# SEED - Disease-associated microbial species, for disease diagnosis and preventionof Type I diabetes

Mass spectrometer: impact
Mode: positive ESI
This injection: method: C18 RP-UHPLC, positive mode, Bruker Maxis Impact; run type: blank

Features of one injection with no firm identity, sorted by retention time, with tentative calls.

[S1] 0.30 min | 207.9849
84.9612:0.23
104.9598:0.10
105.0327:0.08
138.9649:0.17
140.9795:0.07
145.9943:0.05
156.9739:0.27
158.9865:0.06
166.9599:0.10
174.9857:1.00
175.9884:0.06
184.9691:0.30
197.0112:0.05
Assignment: Likely inorganic or metal-containing ion.

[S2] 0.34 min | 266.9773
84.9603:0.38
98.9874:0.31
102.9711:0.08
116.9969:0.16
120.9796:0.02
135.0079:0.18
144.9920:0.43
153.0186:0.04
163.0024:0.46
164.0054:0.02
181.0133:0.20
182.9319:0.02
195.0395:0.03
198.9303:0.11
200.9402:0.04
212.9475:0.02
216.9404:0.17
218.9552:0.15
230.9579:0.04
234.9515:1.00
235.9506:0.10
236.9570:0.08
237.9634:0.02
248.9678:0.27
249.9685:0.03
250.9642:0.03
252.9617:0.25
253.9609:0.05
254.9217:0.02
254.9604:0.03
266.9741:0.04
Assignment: Likely inorganic or metal-containing ion.

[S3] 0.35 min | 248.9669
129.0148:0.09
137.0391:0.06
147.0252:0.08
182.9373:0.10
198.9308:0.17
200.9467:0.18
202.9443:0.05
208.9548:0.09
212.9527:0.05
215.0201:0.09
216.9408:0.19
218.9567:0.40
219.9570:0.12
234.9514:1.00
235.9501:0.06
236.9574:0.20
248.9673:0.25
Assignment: Likely inorganic or metal-containing ion.

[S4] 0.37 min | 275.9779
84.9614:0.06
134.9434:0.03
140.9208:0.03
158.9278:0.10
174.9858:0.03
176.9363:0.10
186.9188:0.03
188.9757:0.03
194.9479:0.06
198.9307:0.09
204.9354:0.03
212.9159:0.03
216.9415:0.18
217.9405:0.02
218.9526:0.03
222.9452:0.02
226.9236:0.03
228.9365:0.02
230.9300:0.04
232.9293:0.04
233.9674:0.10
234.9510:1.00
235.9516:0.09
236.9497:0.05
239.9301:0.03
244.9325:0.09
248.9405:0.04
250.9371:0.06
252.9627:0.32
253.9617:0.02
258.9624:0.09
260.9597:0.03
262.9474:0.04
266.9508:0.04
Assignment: Likely inorganic or metal-containing ion.

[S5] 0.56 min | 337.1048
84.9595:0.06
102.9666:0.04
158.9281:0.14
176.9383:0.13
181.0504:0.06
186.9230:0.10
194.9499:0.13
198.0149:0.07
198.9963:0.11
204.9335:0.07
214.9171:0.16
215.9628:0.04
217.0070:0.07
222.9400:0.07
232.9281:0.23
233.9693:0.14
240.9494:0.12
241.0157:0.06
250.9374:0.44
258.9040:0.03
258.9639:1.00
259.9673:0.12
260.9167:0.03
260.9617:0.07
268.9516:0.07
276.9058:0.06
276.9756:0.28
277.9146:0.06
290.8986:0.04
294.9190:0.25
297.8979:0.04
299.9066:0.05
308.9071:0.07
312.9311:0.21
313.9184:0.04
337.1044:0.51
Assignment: Best ion formula, uncertain: C18H18NaO5+. This ion alone may not settle the call. Some main peaks are unassigned, so the spectrum may be mixed.

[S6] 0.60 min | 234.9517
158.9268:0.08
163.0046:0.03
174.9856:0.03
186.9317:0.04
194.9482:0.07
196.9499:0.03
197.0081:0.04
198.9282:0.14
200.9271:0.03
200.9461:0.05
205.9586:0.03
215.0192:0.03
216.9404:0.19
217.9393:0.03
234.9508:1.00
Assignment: Likely inorganic or metal-containing ion.

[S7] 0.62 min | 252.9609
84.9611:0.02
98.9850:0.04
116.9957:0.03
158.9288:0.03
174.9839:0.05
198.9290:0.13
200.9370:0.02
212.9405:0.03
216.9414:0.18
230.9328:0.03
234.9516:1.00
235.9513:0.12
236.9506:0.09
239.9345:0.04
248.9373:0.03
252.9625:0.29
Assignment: Likely inorganic or metal-containing ion.

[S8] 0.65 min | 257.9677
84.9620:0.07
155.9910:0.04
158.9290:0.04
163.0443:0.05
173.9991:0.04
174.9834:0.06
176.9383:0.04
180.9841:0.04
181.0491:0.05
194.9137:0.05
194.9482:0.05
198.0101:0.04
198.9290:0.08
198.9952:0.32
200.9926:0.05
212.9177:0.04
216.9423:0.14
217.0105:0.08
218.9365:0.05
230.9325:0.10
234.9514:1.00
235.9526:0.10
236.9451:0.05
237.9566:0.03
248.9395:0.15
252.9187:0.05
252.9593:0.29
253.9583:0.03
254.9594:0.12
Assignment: Likely inorganic or metal-containing ion.

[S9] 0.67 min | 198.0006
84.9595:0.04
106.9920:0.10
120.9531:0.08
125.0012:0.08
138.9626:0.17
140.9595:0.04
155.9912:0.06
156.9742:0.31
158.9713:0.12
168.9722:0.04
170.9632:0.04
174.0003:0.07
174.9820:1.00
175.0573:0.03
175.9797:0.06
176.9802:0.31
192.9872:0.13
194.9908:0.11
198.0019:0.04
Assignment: Likely inorganic or metal-containing ion.

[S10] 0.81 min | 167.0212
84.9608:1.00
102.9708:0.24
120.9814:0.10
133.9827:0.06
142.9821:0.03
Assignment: Likely inorganic or metal-containing ion.

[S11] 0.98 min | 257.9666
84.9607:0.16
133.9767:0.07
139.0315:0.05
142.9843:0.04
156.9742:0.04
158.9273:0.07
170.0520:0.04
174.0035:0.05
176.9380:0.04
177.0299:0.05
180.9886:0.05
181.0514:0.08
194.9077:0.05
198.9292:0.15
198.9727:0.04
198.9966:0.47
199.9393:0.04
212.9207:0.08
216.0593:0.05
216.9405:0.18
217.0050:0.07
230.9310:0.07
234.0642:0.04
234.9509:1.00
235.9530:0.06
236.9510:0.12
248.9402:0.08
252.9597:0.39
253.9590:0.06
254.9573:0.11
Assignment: Likely inorganic or metal-containing ion.

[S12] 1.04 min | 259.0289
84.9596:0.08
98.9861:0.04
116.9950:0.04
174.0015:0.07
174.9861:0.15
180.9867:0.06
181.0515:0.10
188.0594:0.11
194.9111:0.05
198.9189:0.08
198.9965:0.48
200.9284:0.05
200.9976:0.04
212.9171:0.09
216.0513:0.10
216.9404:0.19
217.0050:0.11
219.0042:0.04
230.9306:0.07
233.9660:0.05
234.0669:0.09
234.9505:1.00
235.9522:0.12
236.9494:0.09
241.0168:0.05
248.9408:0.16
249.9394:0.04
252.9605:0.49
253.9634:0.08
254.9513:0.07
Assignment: Likely inorganic or metal-containing ion.

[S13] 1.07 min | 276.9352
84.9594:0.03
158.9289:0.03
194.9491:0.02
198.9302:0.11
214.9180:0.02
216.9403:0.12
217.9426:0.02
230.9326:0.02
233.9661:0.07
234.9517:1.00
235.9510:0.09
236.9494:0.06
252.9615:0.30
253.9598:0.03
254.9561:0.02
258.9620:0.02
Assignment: Likely inorganic or metal-containing ion.

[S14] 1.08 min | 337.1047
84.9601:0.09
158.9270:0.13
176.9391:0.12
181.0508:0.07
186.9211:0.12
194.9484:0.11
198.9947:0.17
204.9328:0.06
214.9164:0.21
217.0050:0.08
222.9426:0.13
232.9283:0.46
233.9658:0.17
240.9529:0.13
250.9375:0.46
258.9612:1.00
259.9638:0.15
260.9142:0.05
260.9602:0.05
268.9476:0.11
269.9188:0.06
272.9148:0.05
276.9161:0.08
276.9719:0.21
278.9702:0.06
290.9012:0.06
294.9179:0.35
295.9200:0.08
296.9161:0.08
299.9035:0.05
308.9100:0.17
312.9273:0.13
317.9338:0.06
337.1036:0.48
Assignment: Composition C18H18NaO5+; not identified further. This ion alone may not settle the call. Some main peaks are unassigned, so the spectrum may be mixed.

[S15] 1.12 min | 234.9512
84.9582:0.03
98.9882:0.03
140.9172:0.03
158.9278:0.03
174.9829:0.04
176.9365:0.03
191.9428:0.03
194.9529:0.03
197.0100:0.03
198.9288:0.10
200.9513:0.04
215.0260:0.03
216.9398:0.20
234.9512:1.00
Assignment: Likely inorganic or metal-containing ion.

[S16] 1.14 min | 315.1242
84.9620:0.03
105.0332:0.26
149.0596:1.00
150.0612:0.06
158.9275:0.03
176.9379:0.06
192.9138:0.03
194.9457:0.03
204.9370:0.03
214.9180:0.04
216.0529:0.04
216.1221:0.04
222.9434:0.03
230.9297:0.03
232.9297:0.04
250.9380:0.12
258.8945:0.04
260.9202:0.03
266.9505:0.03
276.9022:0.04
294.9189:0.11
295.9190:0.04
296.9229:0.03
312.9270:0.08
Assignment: [M+H]+ of C18H18O5; best candidate, uncertain: Diethylene glycol dibenzoate, O=C(OCCOCCOC(=O)c1ccccc1)c1ccccc1. This scan alone may not settle the call.
Assigned peaks: 105.0332: C7H5O+; 149.0596: C9H9O2+
Chance of each structure for C18H18O5 [M+H]+: Diethylene glycol dibenzoate, O=C(OCCOCCOC(=O)c1ccccc1)c1ccccc1 0.64; none of these 0.36
